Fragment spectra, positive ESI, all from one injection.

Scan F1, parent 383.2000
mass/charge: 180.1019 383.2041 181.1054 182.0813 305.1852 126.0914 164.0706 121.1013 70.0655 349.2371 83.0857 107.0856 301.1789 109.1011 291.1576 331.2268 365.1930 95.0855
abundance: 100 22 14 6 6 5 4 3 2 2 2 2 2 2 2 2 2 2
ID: Candidate ion formulas, none certain: C19H31N2O4S+ (90% of fragment height). If right, neutral C19H30N2O4S, [M+H]+. Assuming C19H31N2O4S+: peaks explained: 305.1852 C17H25N2O3+, 182.0813 C9H12NO3+, 180.1019 C10H14NO2+, 126.0914 C7H12NO+. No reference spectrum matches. Elutes at 2.8 min.

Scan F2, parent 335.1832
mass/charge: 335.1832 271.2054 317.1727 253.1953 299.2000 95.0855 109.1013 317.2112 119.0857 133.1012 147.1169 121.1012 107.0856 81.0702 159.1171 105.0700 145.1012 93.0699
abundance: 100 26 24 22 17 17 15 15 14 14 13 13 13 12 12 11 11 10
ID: Mass differences fit H2O to 317.1727. Small ions: 159.1171 C12H15+, 147.1169 C11H15+, 145.1012 C11H13+, 133.1012 C10H13+, 121.1012 C9H13+, 119.0857 C9H11+, 109.1013 C8H13+, 107.0856 C8H11+, 105.0700 C8H9+, 95.0855 C7H11+, 93.0699 C7H9+, 81.0702 C6H9+. No formula scored well. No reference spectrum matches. Elutes at 2.8 min.

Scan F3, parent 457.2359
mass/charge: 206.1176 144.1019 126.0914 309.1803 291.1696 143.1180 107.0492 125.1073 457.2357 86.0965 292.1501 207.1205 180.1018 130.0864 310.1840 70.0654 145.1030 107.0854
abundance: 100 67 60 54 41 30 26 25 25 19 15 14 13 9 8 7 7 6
ion: [C12H16NO2+] [C7H14NO2+] [C7H12NO+] [C16H25N2O4+] [C16H23N2O3+] [C7H15N2O+] [C7H7O+] [C7H13N2+] [precursor] [C5H12N+] - - [C10H14NO2+] [C6H12NO2+] - [C4H8N+] - [C8H11+]
ID: Ion formula probably C25H33N2O6+. (p = 0.50). Elutes at 2.8 min.
Possible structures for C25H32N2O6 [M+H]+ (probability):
O=C(O)CCCN(CCCNC(=O)CCc1ccc(O)cc1)C(=O)CCc1ccc(O)cc1 (in silico) 12%
something else 88%

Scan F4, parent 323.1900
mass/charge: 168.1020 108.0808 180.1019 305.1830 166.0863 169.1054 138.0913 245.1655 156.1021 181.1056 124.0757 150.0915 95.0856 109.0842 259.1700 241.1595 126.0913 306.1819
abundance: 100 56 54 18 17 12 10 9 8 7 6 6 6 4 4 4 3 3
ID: Small ions: 108.0808 C7H10N+, 95.0856 C7H11+. No formula scored well. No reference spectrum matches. Elutes at 2.8 min.

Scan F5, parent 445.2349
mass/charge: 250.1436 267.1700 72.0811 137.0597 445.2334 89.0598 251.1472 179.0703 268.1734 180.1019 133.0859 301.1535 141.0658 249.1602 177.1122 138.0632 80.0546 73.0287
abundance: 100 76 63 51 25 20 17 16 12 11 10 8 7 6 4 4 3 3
ion: [C14H20NO3+] [C14H23N2O3+] [C4H10N+] [C8H9O2+] [precursor] - - [C10H11O3+] - [C10H14NO2+] - [C17H21N2O3+] [C6H9N2O2+] [C14H21N2O2+] - - - -
ID: Tentatively JBIR-94, COc1cc(CCC(=O)NCCCCNC(=O)CCc2ccc(O)c(OC)c2)ccc1O or a related isomer (C24H32N2O6, [M+H]+). (p = 0.52). Elutes at 2.8 min.
Possible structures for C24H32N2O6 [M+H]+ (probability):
JBIR-94, COc1cc(CCC(=O)NCCCCNC(=O)CCc2ccc(O)c(OC)c2)ccc1O 41%
COc1ccc(CCC(=O)NCCCCNC(=O)CCc2ccc(OC)c(O)c2)cc1O (in silico) 3%
something else 56%

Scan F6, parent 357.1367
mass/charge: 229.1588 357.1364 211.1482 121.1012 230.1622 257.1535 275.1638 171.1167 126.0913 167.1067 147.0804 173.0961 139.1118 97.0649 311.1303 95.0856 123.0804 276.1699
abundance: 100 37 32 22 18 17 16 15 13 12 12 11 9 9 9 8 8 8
ion: [C16H21O+] [precursor] [C16H19+] [C9H13+] - [C17H21O2+] [C17H23O3+] [C13H15+] - [C10H15O2+] [C10H11O+] [C12H13O+] [C9H15O+] [C6H9O+] [C16H23O4S+] [C7H11+] [C8H11O+] -
ID: Likely formula C17H24O6S ([M+H]+, ion C17H25O6S+). (p = 0.72). Elutes at 2.8 min.

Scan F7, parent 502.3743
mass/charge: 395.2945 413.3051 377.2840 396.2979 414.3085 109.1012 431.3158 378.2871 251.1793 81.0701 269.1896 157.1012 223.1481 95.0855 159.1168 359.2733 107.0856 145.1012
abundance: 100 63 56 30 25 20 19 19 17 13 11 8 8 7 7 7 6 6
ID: Likely formula C27H48O7 ([M+NH4]+, ion C27H52NO7+). Elutes at 2.8 min.

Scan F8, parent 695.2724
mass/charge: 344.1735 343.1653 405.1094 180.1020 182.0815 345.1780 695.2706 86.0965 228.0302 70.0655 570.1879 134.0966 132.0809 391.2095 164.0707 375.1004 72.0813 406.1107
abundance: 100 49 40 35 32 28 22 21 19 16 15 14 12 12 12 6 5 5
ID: Small ions: 134.0966 C9H12N+, 132.0809 C9H10N+, 86.0965 C5H12N+, 72.0813 C4H10N+, 70.0655 C4H8N+. No formula scored well. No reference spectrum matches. Elutes at 2.8 min.

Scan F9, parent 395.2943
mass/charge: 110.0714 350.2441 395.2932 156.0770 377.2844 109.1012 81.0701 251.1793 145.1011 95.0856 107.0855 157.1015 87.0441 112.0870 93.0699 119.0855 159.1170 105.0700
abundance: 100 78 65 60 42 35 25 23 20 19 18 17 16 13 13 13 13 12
ion: - - [precursor] - [C27H37O+] [C8H13+] [C6H9+] [C19H23+] [C11H13+] [C7H11+] [C8H11+] [C12H13+] [C4H7O2+] - [C7H9+] [C9H11+] [C12H15+] [C8H9+]
ID: Ion formula C27H39O2+; adduct and structure open. A better scan would help confirm this. (p = 0.98). Elutes at 2.9 min.

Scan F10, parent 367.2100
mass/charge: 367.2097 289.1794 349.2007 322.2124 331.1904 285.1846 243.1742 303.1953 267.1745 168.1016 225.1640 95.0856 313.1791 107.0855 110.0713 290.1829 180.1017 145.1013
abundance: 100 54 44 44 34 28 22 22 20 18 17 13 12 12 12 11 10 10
ion: [precursor] [C18H25O3+] [C20H29O5+] [C19H30O4+•] [C20H27O4+] [C19H25O2+] [C17H23O+] [C19H27O3+] [C19H23O+] - [C17H21+] [C7H11+] [C20H25O3+] [C8H11+] - - - [C11H13+]
ID: Likely formula C20H30O6 ([M+H]+, ion C20H31O6+). (p = 0.82). Elutes at 2.9 min.

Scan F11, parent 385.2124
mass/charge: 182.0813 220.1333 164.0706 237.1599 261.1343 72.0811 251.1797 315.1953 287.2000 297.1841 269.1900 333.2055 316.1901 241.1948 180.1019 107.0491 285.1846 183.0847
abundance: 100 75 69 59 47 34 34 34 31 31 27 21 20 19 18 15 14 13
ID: Candidate ion formulas, none certain: C22H29N2O4+ (88% of fragment height). If right, neutral C22H28N2O4, [M+H]+. Assuming C22H29N2O4+: main product ions: 316.1901 C19H26NO3+, 315.1953 C20H27O3+, 297.1841 C20H25O2+, 287.2000 C19H27O2+, 285.1846 C19H25O2+, 269.1900 C19H25O+, 251.1797 C19H23+, 241.1948 C18H25+, 237.1599 C13H21N2O2+, 220.1333 C13H18NO2+, 182.0813 C9H12NO3+, 180.1019 C10H14NO2+, 164.0706 C9H10NO2+, 107.0491 C7H7O+, 72.0811 C4H10N+. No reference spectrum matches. Elutes at 2.9 min.

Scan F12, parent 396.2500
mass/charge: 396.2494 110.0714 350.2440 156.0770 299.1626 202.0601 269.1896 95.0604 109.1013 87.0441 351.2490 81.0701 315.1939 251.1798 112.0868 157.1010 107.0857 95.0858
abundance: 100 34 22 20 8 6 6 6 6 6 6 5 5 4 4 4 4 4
ion: [precursor] [C5H8N3+] [C19H32N3O3+] [C6H10N3O2+] - [C10H8N3O2+] [C19H25O+] [C5H7N2+] [C8H13+] [C4H7O2+] - [C6H9+] - [C19H23+] [C5H10N3+] [C12H13+] [C8H11+] [C7H11+]
ID: Likely formula C20H33N3O5 ([M+H]+, ion C20H34N3O5+). Likely class: Carboxylic acids and derivatives. (p = 0.90). Elutes at 2.9 min.
Possible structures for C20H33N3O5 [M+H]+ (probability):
O=C(O)CCCCCCCCCCCCC(=O)NC(Cc1cnc[nH]1)C(=O)O (in silico) 15%
CCCCCCCCCCOC(=O)CCC(=O)NC(Cc1cnc[nH]1)C(=O)O (in silico) 3%
something else 82%

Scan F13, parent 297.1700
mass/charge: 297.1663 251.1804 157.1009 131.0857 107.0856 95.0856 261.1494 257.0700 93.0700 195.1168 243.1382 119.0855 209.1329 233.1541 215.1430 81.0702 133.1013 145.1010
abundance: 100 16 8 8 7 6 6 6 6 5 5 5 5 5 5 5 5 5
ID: Mass differences fit 2 H2O to 261.1494, 3 H2O to 243.1382, CH2O2 + H2O to 233.1541. Small ions: 145.1010 C11H13+, 133.1013 C10H13+, 131.0857 C10H11+, 119.0855 C9H11+, 107.0856 C8H11+, 95.0856 C7H11+, 93.0700 C7H9+, 81.0702 C6H9+. No formula scored well. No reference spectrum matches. Elutes at 2.9 min.

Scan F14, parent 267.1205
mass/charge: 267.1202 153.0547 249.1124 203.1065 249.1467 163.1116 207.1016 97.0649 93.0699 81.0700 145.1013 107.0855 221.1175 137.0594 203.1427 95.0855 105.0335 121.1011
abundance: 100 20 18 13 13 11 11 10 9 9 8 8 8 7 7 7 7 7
ion: [precursor] [C8H9O3+] - - - [C11H15O+] [C12H15O3+] [C6H9O+] [C7H9+] [C6H9+] [C11H13+] [C8H11+] - [C8H9O2+] - [C7H11+] [C7H5O+] [C9H13+]
ID: Ion formula probably C12H20NaO5+. (p = 0.59). Elutes at 2.9 min.

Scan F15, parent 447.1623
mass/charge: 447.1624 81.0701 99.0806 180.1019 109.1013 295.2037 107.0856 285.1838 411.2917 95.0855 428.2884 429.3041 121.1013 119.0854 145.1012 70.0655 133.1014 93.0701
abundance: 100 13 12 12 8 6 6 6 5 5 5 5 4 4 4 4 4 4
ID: Small ions: 145.1012 C11H13+, 133.1014 C10H13+, 121.1013 C9H13+, 119.0854 C9H11+, 109.1013 C8H13+, 107.0856 C8H11+, 95.0855 C7H11+, 93.0701 C7H9+, 81.0701 C6H9+, 70.0655 C4H8N+. No formula scored well. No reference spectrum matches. Elutes at 2.9 min.

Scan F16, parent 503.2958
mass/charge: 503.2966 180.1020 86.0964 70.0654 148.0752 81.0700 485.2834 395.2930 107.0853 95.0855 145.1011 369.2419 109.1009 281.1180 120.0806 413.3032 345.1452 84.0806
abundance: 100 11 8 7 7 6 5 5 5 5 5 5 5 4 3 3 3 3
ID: Small ions: 145.1011 C11H13+, 120.0806 C8H10N+, 109.1009 C8H13+, 107.0853 C8H11+, 95.0855 C7H11+, 86.0964 C5H12N+, 84.0806 C5H10N+, 81.0700 C6H9+, 70.0654 C4H8N+. Candidate ion formulas, none certain: C28H43N2O4S+ (96% of fragment height). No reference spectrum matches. Elutes at 2.9 min.

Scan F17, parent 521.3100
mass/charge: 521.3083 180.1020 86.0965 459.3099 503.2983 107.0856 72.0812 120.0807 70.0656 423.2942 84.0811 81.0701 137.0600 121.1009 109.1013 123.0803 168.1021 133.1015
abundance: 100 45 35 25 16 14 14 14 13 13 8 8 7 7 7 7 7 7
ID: Mass differences fit H2O to 503.2983. Small ions: 133.1015 C10H13+, 121.1009 C9H13+, 120.0807 C8H10N+, 109.1013 C8H13+, 107.0856 C8H11+, 86.0965 C5H12N+, 84.0811 C5H10N+, 81.0701 C6H9+, 72.0812 C4H10N+, 70.0656 C4H8N+. Candidate ion formulas, none certain: C28H42N4NaO4+ (100% of fragment height). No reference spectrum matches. Elutes at 2.9 min.

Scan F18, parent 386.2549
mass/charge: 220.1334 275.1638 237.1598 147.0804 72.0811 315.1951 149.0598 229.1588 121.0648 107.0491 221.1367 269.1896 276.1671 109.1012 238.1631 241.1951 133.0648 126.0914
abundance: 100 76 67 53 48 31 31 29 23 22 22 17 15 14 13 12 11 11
ion: - [C17H23O3+] - [C10H11O+] - [C20H27O3+] [C9H9O2+] - [C8H9O+] [C7H7O+] - [C19H25O+] - [C8H13+] - [C18H25+] [C9H9O+] -
ID: Ion formula probably C20H36NO6+. A better scan would help confirm this. (p = 0.90). Elutes at 2.9 min.

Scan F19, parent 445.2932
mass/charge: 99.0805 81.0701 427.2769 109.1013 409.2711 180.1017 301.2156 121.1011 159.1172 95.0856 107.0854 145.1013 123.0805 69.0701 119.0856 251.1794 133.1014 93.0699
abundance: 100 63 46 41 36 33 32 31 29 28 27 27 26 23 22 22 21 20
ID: Mass differences fit 2 H2O to 409.2711. Small ions: 159.1172 C12H15+, 145.1013 C11H13+, 133.1014 C10H13+, 121.1011 C9H13+, 119.0856 C9H11+, 109.1013 C8H13+, 107.0854 C8H11+, 95.0856 C7H11+, 93.0699 C7H9+, 81.0701 C6H9+, 69.0701 C5H9+. No formula scored well. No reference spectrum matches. Elutes at 2.9 min.

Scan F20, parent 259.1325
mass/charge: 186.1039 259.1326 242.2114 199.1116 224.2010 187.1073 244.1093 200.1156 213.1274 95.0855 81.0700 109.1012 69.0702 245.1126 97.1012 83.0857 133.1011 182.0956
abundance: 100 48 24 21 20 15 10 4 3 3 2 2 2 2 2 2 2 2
ion: [C13H14O+•] [precursor] - [C14H15O+] - - [C15H16O3+•] - - - - - - - - - - -
ID: Likely formula C16H18O3 ([M+H]+, ion C16H19O3+). (p = 0.76). Elutes at 3.0 min.

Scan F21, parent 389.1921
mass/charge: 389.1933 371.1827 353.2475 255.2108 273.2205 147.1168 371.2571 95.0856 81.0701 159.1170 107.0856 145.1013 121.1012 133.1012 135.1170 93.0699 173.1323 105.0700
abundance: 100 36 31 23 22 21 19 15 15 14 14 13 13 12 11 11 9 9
ion: [precursor] [C20H28NaO5+] - - - [C11H15+] - [C7H11+] [C6H9+] [C12H15+] [C8H11+] [C11H13+] [C9H13+] [C10H13+] [C10H15+] [C7H9+] [C13H17+] [C8H9+]
ID: Ion formula probably C20H30NaO6+. Another ion of the same compound would help confirm this. (p = 0.69). Elutes at 3.0 min.

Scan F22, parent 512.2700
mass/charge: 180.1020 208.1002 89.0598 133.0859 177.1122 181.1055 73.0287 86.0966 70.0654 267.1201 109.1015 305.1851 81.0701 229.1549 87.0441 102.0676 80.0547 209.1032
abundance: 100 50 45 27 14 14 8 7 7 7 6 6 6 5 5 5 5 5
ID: Small ions: 109.1015 C8H13+, 89.0598 C4H9O2+, 87.0441 C4H7O2+, 86.0966 C5H12N+, 81.0701 C6H9+, 73.0287 C3H5O2+, 70.0654 C4H8N+. Candidate ion formulas, none certain: C26H42NO7S+ (94% of fragment height). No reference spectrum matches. Elutes at 3.0 min.

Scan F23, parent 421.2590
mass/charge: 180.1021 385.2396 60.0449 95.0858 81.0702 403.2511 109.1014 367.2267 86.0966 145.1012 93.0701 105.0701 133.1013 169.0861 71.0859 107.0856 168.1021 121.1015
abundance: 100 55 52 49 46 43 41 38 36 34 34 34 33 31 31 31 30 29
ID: Mass differences fit 2 H2O to 385.2396, 3 H2O to 367.2267. Small ions: 145.1012 C11H13+, 133.1013 C10H13+, 121.1015 C9H13+, 109.1014 C8H13+, 107.0856 C8H11+, 105.0701 C8H9+, 95.0858 C7H11+, 93.0701 C7H9+, 86.0966 C5H12N+, 81.0702 C6H9+, 71.0859 C5H11+, 60.0449 C2H6NO+. Candidate ion formulas, none certain: C25H33N4O2+ (96% of fragment height). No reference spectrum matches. Elutes at 3.0 min.

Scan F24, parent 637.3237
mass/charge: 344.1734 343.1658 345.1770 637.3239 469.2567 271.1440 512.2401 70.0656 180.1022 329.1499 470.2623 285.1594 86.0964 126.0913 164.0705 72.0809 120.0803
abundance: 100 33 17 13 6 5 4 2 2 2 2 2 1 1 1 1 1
ion: [C19H24N2O4+•] [C19H23N2O4+] - [precursor] - [C16H19N2O2+] - - - - - - - - - - -
ID: Likely formula C17H22N2O4 ([2M+H]+, ion C34H45N4O8+). Another ion of the same compound would help confirm this. (p = 0.72). Elutes at 3.0 min.

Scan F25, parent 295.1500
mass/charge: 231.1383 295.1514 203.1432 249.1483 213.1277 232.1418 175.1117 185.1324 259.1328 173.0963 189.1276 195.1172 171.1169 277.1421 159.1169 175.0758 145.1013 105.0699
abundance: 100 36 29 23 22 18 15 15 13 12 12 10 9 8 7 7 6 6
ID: Ion formula probably C11H23N2O7+. This spectrum alone may not be enough to confirm it. Much of the strong signal is not assigned to this ion. Elutes at 3.0 min.

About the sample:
Organism: Rattus norvegicus
Instrument: Q Exactive
Preparation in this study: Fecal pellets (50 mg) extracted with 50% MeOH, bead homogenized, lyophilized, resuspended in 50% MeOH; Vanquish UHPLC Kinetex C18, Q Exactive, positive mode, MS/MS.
Sample metadata: material: feces
Title: ONR RatStudy
Keywords: Sleep Deprivation
Repository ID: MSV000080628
